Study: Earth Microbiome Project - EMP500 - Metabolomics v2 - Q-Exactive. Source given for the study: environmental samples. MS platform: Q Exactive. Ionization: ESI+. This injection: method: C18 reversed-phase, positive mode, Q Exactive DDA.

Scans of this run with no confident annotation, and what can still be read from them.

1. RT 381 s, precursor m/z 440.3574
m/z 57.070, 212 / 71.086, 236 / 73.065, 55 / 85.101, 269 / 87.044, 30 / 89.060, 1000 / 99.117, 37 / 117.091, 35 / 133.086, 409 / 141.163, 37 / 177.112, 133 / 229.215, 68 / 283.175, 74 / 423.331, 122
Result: Precursor loses NH3 to 423.331. Peaks explained: 89.060 C4H9O2+, 85.101 C6H13+, 71.086 C5H11+, 57.070 C4H9+. [M+NH4]+ of C22H46O7; a weak lead is CCCCCCCCCCOCCOCCOCCOCCOCCOCCO or something close to it. Class: Organooxygen compounds.
Structure candidates for C22H46O7 [M+NH4]+, most likely first: CCCCCCCCCCOCCOCCOCCOCCOCCOCCO, p=64%; CC(C)CCCCCCCOCCOCCOCCOCCOCCOCCO, p=6%; something else, p=30%

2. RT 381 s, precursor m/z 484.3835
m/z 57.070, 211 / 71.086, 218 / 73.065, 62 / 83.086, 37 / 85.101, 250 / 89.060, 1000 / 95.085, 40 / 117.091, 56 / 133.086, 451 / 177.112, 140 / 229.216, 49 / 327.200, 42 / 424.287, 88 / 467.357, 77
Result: Assigned ions: 467.357 C24H51O8+, 177.112 C8H17O4+, 89.060 C4H9O2+, 85.101 C6H13+, 71.086 C5H11+, 57.070 C4H9+. [M+NH4]+ of C24H50O8; a weak lead is CCCCCCCCCCOCCOCCOCCOCCOCCOCCOCCO or something close to it. Class: Organooxygen compounds.
Structure candidates for C24H50O8 [M+NH4]+, most likely first: CCCCCCCCCCOCCOCCOCCOCCOCCOCCOCCO, p=67%; something else, p=33%

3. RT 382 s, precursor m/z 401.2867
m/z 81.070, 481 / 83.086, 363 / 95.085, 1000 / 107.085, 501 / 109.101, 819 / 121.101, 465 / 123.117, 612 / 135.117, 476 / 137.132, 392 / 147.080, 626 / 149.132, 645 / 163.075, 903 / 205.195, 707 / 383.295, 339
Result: Low-mass fragments fit 149.132 C11H17+, 109.101 C8H13+, 107.085 C8H11+, 95.085 C7H11+, 81.070 C6H9+. Formula: undetermined. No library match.

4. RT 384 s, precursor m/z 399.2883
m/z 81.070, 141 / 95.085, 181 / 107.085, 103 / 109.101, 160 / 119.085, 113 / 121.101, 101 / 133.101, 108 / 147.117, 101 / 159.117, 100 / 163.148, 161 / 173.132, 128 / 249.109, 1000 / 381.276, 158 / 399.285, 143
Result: Assigned ions: 163.148 C12H19+, 95.085 C7H11+. Ion formula C26H39O3+; adduct and structure open.

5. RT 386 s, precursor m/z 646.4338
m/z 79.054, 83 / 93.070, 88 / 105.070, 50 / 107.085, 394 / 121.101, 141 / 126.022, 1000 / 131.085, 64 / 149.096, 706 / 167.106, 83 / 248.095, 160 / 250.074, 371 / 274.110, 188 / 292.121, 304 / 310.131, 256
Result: Low-mass fragments fit 149.096 C10H13O+, 131.085 C10H11+, 107.085 C8H11+, 93.070 C7H9+, 79.054 C6H7+. Formula: undetermined. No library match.

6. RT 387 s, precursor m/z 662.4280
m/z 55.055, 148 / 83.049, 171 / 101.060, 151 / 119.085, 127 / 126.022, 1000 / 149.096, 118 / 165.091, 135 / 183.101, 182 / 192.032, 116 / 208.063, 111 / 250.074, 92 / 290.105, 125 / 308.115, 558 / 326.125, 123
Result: Main product ions: 308.115 C12H22NO6S+, 126.022 C2H8NO3S+. Ion formula probably C34H64NO9S+.

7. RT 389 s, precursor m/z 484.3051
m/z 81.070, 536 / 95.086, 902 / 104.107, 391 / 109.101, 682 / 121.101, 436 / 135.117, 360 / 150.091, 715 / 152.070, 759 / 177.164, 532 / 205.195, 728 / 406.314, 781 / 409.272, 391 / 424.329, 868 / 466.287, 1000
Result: Precursor loses C2H5NO2 to 409.272. Ion formula probably C29H42NO5+. This spectrum alone may not be enough to confirm it.

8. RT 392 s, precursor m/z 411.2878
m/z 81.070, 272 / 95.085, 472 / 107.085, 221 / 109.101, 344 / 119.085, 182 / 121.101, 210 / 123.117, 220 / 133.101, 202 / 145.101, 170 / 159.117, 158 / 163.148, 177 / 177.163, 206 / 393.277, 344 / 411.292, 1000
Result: Precursor loses H2O to 393.277. Candidate ion formulas, none certain: C19H43N2O5S+ (score 0.79, explains 100%). The first would be C19H42N2O5S as [M+H]+. Assuming C19H43N2O5S+: assigned ions: 109.101 C8H13+, 95.085 C7H11+. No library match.

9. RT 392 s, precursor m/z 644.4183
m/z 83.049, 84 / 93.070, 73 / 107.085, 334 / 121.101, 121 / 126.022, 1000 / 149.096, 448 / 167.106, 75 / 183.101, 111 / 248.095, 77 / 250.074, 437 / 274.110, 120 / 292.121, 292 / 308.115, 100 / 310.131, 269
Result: Ion formula probably C34H62NO8S+. Another ion of the same compound would help confirm this.

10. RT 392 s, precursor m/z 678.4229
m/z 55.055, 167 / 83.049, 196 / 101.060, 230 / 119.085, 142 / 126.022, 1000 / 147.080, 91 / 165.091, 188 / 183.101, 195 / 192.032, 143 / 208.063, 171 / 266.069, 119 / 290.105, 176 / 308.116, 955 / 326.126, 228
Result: Peaks explained: 326.126 C12H24NO7S+, 308.116 C12H22NO6S+, 126.022 C2H8NO3S+, 101.060 C5H9O2+. Ion formula probably C34H64NO10S+.

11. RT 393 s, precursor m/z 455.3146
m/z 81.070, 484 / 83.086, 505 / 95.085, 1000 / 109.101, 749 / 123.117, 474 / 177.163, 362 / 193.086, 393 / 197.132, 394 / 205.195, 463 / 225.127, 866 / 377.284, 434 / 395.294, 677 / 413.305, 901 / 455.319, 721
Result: Precursor loses C2H2O to 413.305, C2H4O2 to 395.294. Candidate ion formulas, none certain: C29H43O4+ (score 0.90, explains 100%). Assuming C29H43O4+: assigned ions: 413.305 C27H41O3+, 225.127 C16H17O+, 95.085 C7H11+. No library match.

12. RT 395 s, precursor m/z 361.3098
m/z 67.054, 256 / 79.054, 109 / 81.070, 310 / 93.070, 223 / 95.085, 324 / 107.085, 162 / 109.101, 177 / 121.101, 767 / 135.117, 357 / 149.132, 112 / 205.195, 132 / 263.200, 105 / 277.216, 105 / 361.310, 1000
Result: Main product ions: 95.085 C7H11+, 81.070 C6H9+. A weak lead: FA 24:3;O, C24H42O3, [M+H-H2O]+.

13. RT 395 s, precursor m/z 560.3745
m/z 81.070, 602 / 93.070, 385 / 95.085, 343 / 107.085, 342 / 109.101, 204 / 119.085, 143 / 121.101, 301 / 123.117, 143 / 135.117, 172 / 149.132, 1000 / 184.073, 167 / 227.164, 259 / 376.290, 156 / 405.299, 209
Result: Low-mass fragments fit 149.132 C11H17+, 107.085 C8H11+, 95.085 C7H11+, 93.070 C7H9+, 81.070 C6H9+. Candidate ion formulas, none certain: C36H50NO4+ (score 0.18, explains 96%). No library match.

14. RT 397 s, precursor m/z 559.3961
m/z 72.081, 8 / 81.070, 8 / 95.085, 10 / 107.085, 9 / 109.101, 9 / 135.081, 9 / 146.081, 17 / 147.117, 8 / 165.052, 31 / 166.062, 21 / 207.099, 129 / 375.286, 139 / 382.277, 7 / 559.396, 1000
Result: Low-mass fragments fit 146.081 C6H12NO3+, 135.081 C9H11O+, 109.101 C8H13+, 107.085 C8H11+, 95.085 C7H11+. Formula: undetermined. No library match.

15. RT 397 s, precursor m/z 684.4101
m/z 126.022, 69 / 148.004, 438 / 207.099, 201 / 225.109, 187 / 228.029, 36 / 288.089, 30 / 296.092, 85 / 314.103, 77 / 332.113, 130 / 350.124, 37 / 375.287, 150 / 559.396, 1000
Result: Ion formula probably C34H63NNaO9S+. Another ion of the same compound would help confirm this.

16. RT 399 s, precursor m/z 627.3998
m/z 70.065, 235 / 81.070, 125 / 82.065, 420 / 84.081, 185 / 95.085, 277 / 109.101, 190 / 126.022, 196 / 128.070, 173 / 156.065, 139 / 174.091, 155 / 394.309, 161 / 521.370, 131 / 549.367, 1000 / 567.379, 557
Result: Precursor loses C2H4O2 to 567.379. Low-mass fragments fit 109.101 C8H13+, 95.085 C7H11+, 84.081 C5H10N+, 82.065 C5H8N+, 70.065 C4H8N+. Candidate ion formulas, none certain: C36H55N2O7+ (score 0.37, explains 100%). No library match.

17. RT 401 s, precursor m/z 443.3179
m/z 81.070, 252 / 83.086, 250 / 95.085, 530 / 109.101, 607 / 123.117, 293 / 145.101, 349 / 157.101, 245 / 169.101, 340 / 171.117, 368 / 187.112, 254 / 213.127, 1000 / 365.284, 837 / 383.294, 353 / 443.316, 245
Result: Low-mass fragments fit 171.117 C13H15+, 169.101 C13H13+, 145.101 C11H13+, 109.101 C8H13+, 95.085 C7H11+. Formula: undetermined. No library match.

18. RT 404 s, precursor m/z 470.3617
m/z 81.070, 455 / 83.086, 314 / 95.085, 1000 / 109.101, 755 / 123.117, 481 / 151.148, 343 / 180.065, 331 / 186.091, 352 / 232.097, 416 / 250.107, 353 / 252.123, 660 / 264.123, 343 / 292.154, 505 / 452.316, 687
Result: Ion formula probably C30H48NO3+. Another ion of the same compound would help confirm this.

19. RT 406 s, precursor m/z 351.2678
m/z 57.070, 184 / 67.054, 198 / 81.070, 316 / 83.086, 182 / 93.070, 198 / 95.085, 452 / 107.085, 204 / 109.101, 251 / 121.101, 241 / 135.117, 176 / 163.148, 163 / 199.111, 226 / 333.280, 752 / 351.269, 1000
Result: Fragments: 199.111 C14H15O+, 109.101 C8H13+, 95.085 C7H11+, 81.070 C6H9+. Ion formula C25H35O+; adduct and structure open.

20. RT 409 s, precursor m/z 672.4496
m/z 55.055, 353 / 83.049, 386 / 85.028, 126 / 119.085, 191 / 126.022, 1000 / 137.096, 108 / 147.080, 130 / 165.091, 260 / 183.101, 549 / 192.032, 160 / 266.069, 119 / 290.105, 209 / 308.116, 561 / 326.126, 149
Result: Low-mass fragments fit 137.096 C9H13O+, 119.085 C9H11+, 85.028 C4H5O2+, 83.049 C5H7O+, 55.055 C4H7+. Formula: undetermined. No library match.

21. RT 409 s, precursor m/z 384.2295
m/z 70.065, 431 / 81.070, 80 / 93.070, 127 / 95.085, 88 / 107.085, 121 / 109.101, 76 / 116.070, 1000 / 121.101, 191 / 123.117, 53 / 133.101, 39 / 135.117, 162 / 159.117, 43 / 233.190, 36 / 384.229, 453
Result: Low-mass fragments fit 116.070 C5H10NO2+, 107.085 C8H11+, 95.085 C7H11+, 93.070 C7H9+, 70.065 C4H8N+. Candidate ion formulas, none certain: C20H35NO4P+ (score 0.34, explains 100%). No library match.

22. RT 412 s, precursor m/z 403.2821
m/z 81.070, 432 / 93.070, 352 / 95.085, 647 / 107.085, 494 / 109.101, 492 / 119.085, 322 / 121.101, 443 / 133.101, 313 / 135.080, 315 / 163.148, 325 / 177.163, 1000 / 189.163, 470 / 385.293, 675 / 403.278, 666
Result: Low-mass fragments fit 109.101 C8H13+, 107.085 C8H11+, 95.085 C7H11+, 93.070 C7H9+, 81.070 C6H9+. Formula: undetermined. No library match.

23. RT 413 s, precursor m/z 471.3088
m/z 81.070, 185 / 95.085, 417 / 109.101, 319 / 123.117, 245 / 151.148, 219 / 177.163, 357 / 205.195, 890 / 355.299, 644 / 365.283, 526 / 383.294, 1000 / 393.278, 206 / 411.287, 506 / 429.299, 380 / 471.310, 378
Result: Precursor loses C2H2O to 429.299, C2H4O2 to 411.287. Peaks explained: 383.294 C26H39O2+, 205.195 C15H25+. Likely formula C29H42O5 ([M+H]+, ion C29H43O5+).
Structure candidates for C29H42O5 [M+H]+, most likely first: CCC1(C)CCCC2(C)C1CCC1(C)C2CC(OC(C)=O)C2(C)C3=C(C(=O)CC12)C(C)OC3=O, p=10%; something else, p=90%

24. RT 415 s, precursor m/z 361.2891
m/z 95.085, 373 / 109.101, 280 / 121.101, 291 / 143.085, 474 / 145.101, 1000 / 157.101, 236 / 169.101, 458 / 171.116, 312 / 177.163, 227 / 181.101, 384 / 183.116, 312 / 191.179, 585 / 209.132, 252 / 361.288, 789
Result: Ion formula probably C27H37+. May be an in-source fragment.

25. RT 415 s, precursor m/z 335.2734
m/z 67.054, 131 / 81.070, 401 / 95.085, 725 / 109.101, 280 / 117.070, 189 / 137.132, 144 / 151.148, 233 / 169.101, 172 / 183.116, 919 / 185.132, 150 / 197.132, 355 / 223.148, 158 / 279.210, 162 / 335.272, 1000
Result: Precursor loses C4H8 to 279.210. Assigned ions: 183.116 C14H15+, 95.085 C7H11+, 81.070 C6H9+. Ion formula probably C25H35+.

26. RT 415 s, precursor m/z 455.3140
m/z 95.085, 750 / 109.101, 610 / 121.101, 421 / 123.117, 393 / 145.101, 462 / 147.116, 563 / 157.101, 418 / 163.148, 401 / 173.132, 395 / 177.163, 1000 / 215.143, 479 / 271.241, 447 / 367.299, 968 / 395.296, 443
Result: Ion formula probably C27H44NaO4+. A better scan would help confirm this.

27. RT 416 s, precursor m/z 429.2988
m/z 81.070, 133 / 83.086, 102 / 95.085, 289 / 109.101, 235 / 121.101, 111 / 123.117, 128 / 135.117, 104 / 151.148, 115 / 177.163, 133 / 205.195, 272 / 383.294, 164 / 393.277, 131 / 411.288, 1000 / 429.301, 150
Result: Precursor loses H2O to 411.288, 2 H2O to 393.277, CH2O2 to 383.294. Ion formula C27H41O4+; adduct and structure open. A better scan would help confirm this.

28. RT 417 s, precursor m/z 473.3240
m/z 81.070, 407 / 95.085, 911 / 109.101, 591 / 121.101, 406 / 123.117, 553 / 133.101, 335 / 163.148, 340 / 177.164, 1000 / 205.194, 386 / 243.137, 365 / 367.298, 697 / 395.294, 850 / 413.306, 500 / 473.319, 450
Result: Main product ions: 395.294 C27H39O2+, 177.164 C13H21+, 95.085 C7H11+. Ion formula probably C29H45O5+.

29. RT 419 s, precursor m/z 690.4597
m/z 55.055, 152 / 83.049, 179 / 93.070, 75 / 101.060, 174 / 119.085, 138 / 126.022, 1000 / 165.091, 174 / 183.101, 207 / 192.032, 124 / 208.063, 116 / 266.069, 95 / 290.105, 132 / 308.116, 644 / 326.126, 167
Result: Candidate ion formulas, none certain: C36H68NO9S+ (score 0.78, explains 100%). Assuming C36H68NO9S+: assigned ions: 308.116 C12H22NO6S+, 183.101 C10H15O3+. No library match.
